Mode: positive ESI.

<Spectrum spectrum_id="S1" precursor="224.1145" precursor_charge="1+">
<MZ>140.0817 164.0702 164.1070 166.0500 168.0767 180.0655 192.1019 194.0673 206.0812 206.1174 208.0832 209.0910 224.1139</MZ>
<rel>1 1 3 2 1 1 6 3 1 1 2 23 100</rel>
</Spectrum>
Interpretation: Likely formula C9H13N5O2 ([M+H]+, ion C9H14N5O2+). Estimated probability 0.72. tR 3.4 min.
Fragment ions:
- 140.0817 C6H10N3O+ (C3H4N2O lost)
- 168.0767 C7H10N3O2+ (C2H4N2 lost)
- 194.0673 C7H8N5O2+ (C2H6 lost)
- 208.0832 C8H10N5O2+ (CH4 lost)
- 209.0910 C8H11N5O2+•
- 224.1139 C9H14N5O2+ (precursor)

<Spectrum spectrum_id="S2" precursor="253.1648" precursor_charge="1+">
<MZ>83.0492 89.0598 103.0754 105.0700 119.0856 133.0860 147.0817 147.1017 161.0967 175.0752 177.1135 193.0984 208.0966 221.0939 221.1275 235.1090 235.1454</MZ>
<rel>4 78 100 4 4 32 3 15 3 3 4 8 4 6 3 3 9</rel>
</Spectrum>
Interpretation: Tentatively 2,5,8,11,14-Pentaoxahexadecan-16-ol, COCCOCCOCCOCCOCCO or a related isomer (C11H24O6, [M+H]+). Class: Organooxygen compounds. Estimated probability 0.55. tR 3.3 min.
Chance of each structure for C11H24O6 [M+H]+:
- 21% 2,5,8,11,14-Pentaoxahexadecan-16-ol, COCCOCCOCCOCCOCCO
- 79% not listed
Fragment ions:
- 89.0598 C4H9O2+
- 103.0754 C5H11O2+
- 133.0860 C6H13O3+
- 147.1017 C7H15O3+

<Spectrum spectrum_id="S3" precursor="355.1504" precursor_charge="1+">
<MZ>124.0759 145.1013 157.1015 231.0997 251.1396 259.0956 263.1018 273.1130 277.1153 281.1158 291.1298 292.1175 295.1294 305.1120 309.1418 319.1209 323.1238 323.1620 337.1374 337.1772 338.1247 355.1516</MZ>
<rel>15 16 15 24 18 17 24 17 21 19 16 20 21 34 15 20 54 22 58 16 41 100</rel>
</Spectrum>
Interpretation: The ion is C16H23N2O7+. This ion alone may not settle the call. Estimated probability 0.97. tR 3.3 min.
Fragment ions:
- 124.0759 C7H10NO+
- 145.1013 C11H13+
- 157.1015 C12H13+
- 251.1396 C13H19N2O3+
- 292.1175 C15H18NO5+ (CH5NO2 lost)
- 295.1294 C14H19N2O5+ (C2H4O2 lost)
- 323.1238 C15H19N2O6+ (CH4O lost)
- 338.1247 C16H20NO7+ (NH3 lost)
- 355.1516 C16H23N2O7+ (precursor)

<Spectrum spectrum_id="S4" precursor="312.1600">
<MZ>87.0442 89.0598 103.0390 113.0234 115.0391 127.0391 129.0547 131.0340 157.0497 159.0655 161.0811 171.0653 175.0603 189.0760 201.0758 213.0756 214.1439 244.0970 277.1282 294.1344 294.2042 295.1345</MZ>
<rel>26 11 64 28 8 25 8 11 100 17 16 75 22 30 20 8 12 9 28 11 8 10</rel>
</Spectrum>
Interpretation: Candidate ion formulas, none certain: C11H26N3O5S+, score 0.22. Precursor loses NH3 to 295.1345. Fragments with one fitting formula: 161.0811 C7H13O4+, 129.0547 C6H9O3+, 127.0391 C6H7O3+, 115.0391 C5H7O3+, 113.0234 C5H5O3+, 103.0390 C4H7O3+, 89.0598 C4H9O2+, 87.0442 C4H7O2+. tR 3.4 min.

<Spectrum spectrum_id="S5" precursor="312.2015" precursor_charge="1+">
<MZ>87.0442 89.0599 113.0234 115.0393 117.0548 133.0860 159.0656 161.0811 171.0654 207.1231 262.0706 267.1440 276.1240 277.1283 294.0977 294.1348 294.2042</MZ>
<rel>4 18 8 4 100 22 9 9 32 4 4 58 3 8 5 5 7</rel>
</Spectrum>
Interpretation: Likely formula C13H26O7 ([M+NH4]+, ion C13H30NO7+). Estimated probability 0.71. tR 3.3 min.
Fragment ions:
- 89.0599 C4H9O2+
- 113.0234 C5H5O3+
- 115.0393 C5H7O3+
- 117.0548 C5H9O3+
- 133.0860 C6H13O3+
- 159.0656 C7H11O4+
- 161.0811 C7H13O4+
- 171.0654 C8H11O4+
- 207.1231 C9H19O5+
- 267.1440 C11H23O7+ (C2H7N lost)

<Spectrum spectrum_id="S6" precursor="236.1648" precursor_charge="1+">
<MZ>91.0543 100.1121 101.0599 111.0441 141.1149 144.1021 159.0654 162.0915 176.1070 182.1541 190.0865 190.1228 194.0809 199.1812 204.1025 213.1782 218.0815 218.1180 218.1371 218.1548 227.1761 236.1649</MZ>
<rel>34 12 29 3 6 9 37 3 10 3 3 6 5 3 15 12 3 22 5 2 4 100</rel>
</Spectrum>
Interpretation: Likely formula C14H21NO2 ([M+H]+, ion C14H22NO2+). Estimated probability 0.80. tR 3.5 min.
Chance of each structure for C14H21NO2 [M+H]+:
- 11% 5-(1-phenylpropan-2-ylamino)pentanoic acid, CC(Cc1ccccc1)NCCCCC(=O)O
- 89% not listed
Fragment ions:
- 91.0543 C7H7+
- 100.1121 C6H14N+
- 101.0599 C5H9O2+
- 111.0441 C6H7O2+
- 144.1021 C7H14NO2+ (C7H8 lost)
- 162.0915 C10H12NO+ (C4H10O lost)
- 176.1070 C11H14NO+ (C3H8O lost)
- 182.1541 C11H20NO+ (C3H2O lost)
- 190.1228 C12H16NO+ (C2H6O lost)
- 218.1548 C14H20NO+ (H2O lost)
- 236.1649 C14H22NO2+ (precursor)

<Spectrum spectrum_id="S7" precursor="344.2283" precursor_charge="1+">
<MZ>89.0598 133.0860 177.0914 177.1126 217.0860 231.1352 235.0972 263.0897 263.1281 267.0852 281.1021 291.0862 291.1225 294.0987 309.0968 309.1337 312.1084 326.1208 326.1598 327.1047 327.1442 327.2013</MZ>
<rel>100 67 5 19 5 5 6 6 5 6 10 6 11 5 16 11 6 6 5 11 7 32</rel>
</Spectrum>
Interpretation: [M+NH4]+ of C14H30O8; probably heptaethylene glycol, OCCOCCOCCOCCOCCOCCOCCO or a near isomer. Estimated probability 0.89. tR 3.4 min.
Chance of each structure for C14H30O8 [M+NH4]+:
- 14% heptaethylene glycol, OCCOCCOCCOCCOCCOCCOCCO
- 86% not listed
Fragment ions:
- 89.0598 C4H9O2+
- 133.0860 C6H13O3+
- 177.0914 C11H13O2+
- 177.1126 C8H17O4+
- 327.2013 C14H31O8+ (NH3 lost)

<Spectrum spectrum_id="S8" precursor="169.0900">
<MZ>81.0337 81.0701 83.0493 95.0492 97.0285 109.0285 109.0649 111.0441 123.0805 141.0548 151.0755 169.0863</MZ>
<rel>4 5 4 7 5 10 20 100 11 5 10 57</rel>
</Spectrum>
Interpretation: No confident match or formula. tR 3.3 min.

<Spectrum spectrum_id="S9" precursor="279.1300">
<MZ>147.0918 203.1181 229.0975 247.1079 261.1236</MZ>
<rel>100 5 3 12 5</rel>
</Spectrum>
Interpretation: Candidate ion formulas, none certain: C9H19N4O6+, score 0.37. tR 3.3 min.

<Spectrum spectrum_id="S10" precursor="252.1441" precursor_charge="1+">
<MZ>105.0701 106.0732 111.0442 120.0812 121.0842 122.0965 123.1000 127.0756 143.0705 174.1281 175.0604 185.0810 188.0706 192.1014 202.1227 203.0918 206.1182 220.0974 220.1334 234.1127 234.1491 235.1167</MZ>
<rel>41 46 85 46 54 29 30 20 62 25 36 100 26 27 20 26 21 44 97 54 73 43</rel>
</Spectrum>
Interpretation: Best ion formula, uncertain: C10H22NO6+. This scan alone may not settle the call. tR 3.5 min.

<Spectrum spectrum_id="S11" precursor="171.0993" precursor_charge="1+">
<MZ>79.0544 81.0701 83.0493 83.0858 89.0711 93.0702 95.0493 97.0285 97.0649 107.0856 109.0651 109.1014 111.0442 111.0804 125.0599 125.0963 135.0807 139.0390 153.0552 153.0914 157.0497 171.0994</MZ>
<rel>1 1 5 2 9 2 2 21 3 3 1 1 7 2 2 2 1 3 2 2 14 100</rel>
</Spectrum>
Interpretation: The ion is C7H16NaO3+. This ion alone may not settle the call. tR 3.2 min.

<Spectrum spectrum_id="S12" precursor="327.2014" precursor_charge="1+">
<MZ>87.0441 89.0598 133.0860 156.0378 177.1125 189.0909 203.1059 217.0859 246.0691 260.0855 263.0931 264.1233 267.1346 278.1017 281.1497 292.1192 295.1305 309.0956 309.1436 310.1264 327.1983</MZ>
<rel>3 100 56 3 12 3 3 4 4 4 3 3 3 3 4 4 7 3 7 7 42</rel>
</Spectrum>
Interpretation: Tentatively heptaethylene glycol, OCCOCCOCCOCCOCCOCCOCCO or a related isomer (C14H30O8, [M+H]+). Estimated probability 0.68. tR 3.3 min.
Chance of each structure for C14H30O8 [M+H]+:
- 13% heptaethylene glycol, OCCOCCOCCOCCOCCOCCOCCO
- 87% not listed
Fragment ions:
- 89.0598 C4H9O2+
- 133.0860 C6H13O3+
- 177.1125 C8H17O4+
- 327.1983 C14H31O8+ (precursor)

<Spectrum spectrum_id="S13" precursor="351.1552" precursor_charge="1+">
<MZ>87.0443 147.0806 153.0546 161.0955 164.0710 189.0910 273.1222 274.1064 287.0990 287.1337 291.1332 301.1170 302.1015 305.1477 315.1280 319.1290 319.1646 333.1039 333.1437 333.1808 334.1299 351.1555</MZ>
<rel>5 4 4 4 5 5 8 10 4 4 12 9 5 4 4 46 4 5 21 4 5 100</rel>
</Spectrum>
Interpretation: The ion is C17H23N2O6+. This scan alone may not settle the call. Estimated probability 0.94. tR 3.5 min.
Fragment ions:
- 87.0443 C4H7O2+
- 147.0806 C10H11O+
- 153.0546 C8H9O3+
- 161.0955 C11H13O+
- 164.0710 C9H10NO2+
- 189.0910 C12H13O2+
- 291.1332 C15H19N2O4+ (C2H4O2 lost)
- 319.1290 C16H19N2O5+ (CH4O lost)
- 333.1437 C17H21N2O5+ (H2O lost)
- 334.1299 C17H20NO6+ (NH3 lost)
- 351.1555 C17H23N2O6+ (precursor)

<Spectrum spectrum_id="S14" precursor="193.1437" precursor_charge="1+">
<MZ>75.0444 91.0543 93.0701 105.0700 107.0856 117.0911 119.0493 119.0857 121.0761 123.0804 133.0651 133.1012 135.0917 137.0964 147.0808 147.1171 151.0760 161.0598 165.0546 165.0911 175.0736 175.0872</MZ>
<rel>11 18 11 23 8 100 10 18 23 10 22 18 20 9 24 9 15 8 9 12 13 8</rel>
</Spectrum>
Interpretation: Likely formula C9H20O4 ([M+H]+, ion C9H21O4+). tR 3.5 min.

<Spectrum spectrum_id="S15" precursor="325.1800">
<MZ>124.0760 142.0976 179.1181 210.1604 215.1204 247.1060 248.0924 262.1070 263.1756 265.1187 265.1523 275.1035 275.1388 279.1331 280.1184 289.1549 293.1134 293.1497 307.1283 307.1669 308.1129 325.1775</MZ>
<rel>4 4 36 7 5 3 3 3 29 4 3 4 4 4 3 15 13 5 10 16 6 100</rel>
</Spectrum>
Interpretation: Probably not a sample metabolite as such: calcium adduct ion, CaC15H29N2O3+. Estimated probability 0.57. tR 3.5 min.

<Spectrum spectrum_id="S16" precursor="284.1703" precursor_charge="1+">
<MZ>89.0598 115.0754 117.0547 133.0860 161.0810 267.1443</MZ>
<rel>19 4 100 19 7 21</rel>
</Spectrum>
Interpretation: Tentatively COC(=O)COCCOCCOCCOCCO (C11H22O7, [M+NH4]+). Class: Carboxylic acids and derivatives. Estimated probability 0.69. tR 3.4 min.
Chance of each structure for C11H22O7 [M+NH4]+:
- 69% COC(=O)COCCOCCOCCOCCO
- 31% not listed
Fragment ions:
- 89.0598 C4H9O2+
- 117.0547 C5H9O3+
- 133.0860 C6H13O3+
- 267.1443 C11H23O7+ (NH3 lost)

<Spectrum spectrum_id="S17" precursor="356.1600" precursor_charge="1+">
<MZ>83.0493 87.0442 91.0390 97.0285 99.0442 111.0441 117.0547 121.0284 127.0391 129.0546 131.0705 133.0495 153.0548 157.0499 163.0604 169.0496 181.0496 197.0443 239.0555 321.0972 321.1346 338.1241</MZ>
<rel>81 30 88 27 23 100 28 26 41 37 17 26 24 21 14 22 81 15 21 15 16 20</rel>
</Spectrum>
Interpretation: Fragments with one fitting formula: 163.0604 C6H11O5+, 157.0499 C7H9O4+, 153.0548 C8H9O3+, 133.0495 C5H9O4+, 131.0705 C6H11O3+, 129.0546 C6H9O3+, 127.0391 C6H7O3+, 117.0547 C5H9O3+, 111.0441 C6H7O2+, 99.0442 C5H7O2+, 97.0285 C5H5O2+, 91.0390 C3H7O3+, 87.0442 C4H7O2+, 83.0493 C5H7O+. tR 3.5 min.

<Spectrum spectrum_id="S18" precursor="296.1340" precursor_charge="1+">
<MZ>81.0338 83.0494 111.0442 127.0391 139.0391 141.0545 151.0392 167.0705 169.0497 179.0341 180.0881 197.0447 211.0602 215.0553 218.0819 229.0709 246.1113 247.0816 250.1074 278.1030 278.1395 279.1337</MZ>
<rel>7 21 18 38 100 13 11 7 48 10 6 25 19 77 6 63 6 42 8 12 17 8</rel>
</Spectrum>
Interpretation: Likely formula C11H18O8 ([M+NH4]+, ion C11H22NO8+). Estimated probability 0.89. tR 3.3 min.
Fragment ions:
- 81.0338 C5H5O+
- 83.0494 C5H7O+
- 111.0442 C6H7O2+
- 127.0391 C6H7O3+
- 139.0391 C7H7O3+
- 141.0545 C7H9O3+
- 151.0392 C8H7O3+
- 167.0705 C9H11O3+
- 169.0497 C8H9O4+
- 179.0341 C9H7O4+
- 197.0447 C9H9O5+ (C2H13NO3 lost)
- 211.0602 C10H11O5+ (CH11NO3 lost)
- 215.0553 C9H11O6+ (C2H11NO2 lost)
- 229.0709 C10H13O6+ (CH9NO2 lost)
- 247.0816 C10H15O7+ (CH7NO lost)

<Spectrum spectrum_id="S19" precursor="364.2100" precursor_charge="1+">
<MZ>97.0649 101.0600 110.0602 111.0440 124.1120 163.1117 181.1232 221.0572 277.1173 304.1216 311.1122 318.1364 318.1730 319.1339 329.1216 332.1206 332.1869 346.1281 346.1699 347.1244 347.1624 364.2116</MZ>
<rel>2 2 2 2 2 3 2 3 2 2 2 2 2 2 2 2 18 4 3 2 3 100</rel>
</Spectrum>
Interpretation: Fragments with one fitting formula: 163.1117 C11H15O+, 124.1120 C8H14N+, 111.0440 C6H7O2+, 110.0602 C6H8NO+, 101.0600 C5H9O2+, 97.0649 C6H9O+. tR 3.5 min.

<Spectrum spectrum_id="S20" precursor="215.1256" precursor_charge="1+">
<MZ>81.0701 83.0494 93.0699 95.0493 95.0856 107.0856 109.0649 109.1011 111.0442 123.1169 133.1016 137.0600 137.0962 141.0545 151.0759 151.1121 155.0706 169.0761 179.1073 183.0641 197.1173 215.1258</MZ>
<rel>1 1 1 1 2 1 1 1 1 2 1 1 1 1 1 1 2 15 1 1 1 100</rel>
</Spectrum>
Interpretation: The ion is C9H20NaO4+. This ion alone may not settle the call. tR 3.3 min.

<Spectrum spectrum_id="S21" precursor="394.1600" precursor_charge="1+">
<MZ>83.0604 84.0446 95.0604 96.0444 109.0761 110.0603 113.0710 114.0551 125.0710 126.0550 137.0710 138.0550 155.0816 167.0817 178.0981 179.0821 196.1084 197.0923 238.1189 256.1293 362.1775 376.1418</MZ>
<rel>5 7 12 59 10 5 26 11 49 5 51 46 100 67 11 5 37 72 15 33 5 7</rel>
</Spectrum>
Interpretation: Best ion formula, uncertain: C18H24N3O7+. Estimated probability 0.60. tR 3.3 min.
Fragment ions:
- 83.0604 C4H7N2+
- 84.0446 C4H6NO+
- 95.0604 C5H7N2+
- 96.0444 C5H6NO+
- 109.0761 C6H9N2+
- 110.0603 C6H8NO+
- 113.0710 C5H9N2O+
- 114.0551 C5H8NO2+
- 125.0710 C6H9N2O+
- 126.0550 C6H8NO2+
- 137.0710 C7H9N2O+
- 138.0550 C7H8NO2+
- 155.0816 C7H11N2O2+
- 167.0817 C8H11N2O2+
- 178.0981 C9H12N3O+
- 179.0821 C9H11N2O2+
- 196.1084 C9H14N3O2+
- 197.0923 C9H13N2O3+
- 238.1189 C11H16N3O3+
- 256.1293 C11H18N3O4+

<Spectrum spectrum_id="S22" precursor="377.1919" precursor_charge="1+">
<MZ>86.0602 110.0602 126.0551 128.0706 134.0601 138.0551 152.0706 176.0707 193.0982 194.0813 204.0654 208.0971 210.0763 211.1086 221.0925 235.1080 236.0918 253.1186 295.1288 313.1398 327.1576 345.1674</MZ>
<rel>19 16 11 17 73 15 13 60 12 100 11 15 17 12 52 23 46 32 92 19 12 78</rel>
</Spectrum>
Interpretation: Likely formula C16H28N2O8 ([M+H]+, ion C16H29N2O8+). Estimated probability 0.88. tR 3.4 min.
Fragment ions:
- 86.0602 C4H8NO+
- 110.0602 C6H8NO+
- 126.0551 C6H8NO2+
- 128.0706 C6H10NO2+
- 134.0601 C8H8NO+
- 138.0551 C7H8NO2+
- 152.0706 C8H10NO2+
- 176.0707 C10H10NO2+
- 193.0982 C10H13N2O2+
- 194.0813 C10H12NO3+
- 204.0654 C11H10NO3+
- 211.1086 C10H15N2O3+
- 295.1288 C14H19N2O5+ (C2H10O3 lost)
- 313.1398 C14H21N2O6+ (C2H8O2 lost)

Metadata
Source given for the study: environmental samples
Mass spectrometer: Q Exactive
Material: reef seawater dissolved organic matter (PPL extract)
Extract: solid-phase extraction (PPL)
Setting: coral reef, Moorea
Study: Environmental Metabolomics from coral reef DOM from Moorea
